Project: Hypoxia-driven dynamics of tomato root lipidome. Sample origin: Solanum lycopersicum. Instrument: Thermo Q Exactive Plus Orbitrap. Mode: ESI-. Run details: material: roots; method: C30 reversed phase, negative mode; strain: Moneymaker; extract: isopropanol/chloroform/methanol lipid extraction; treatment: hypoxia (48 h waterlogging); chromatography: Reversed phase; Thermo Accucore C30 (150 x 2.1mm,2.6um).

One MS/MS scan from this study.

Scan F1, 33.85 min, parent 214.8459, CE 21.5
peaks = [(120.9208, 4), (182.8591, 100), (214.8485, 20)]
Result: Likely inorganic or metal-containing ion. This scan alone may not settle the call. The spectrum may be mixed.
